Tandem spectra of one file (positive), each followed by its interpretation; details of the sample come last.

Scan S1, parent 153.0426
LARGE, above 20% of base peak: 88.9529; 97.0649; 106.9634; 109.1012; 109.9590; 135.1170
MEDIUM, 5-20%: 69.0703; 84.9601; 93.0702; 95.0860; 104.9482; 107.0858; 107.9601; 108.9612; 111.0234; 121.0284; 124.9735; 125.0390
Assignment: No formula scored well. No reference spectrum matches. RT 26.5 min.

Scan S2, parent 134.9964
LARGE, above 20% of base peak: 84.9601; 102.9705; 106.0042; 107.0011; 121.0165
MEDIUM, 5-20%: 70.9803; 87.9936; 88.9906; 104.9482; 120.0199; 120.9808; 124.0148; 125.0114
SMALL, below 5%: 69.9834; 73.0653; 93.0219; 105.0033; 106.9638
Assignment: Likely metal adduct ion. Estimated probability 0.83. RT 26.5 min.

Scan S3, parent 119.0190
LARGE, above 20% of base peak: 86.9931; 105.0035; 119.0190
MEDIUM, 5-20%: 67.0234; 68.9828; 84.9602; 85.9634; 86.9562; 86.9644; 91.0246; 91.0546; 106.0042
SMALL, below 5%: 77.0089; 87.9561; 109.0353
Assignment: Likely magnesium adduct ion: MgC2H7O4+. Estimated probability 0.97. RT 26.5 min.

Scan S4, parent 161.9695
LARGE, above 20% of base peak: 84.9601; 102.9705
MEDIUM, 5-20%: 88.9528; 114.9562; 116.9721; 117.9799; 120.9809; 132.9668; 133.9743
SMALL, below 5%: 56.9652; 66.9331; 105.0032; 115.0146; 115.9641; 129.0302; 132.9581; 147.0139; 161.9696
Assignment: Likely inorganic or metal-containing ion. Estimated probability 0.80. RT 26.5 min.

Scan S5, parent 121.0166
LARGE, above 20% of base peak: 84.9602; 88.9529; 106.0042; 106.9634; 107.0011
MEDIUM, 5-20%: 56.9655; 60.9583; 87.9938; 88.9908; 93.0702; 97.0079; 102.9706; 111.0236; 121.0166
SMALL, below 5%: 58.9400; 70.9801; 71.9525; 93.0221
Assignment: Precursor loses CH4O to 88.9908. No formula scored well. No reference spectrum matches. RT 26.5 min.

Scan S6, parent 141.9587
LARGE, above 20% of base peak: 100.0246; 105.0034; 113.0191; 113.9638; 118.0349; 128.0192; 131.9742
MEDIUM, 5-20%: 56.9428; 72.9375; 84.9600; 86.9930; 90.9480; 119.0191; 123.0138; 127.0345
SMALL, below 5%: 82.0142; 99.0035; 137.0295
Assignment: Likely iron adduct ion: FeC3H4NO2+. Estimated probability 0.93. RT 26.5 min.

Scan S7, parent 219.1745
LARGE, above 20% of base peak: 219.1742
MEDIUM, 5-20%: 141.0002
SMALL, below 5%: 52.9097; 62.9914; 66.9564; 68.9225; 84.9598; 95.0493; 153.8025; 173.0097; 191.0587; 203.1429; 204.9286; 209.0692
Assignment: Ion formula probably C15H23O+. This scan alone may not settle the call. RT 26.5 min.

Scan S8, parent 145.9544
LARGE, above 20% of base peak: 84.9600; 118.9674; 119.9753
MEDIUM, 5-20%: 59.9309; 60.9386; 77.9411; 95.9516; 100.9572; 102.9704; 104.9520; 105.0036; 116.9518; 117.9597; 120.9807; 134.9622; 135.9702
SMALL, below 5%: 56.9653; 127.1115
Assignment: Likely inorganic or metal-containing ion. Estimated probability 0.80. RT 26.5 min.

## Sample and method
Organism: Pavona decussata
MS platform: ThermoTM Q-ExactiveTM mass spectrometer
Preparation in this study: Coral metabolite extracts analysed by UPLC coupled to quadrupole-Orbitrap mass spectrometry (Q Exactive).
This injection: material: coral
Title: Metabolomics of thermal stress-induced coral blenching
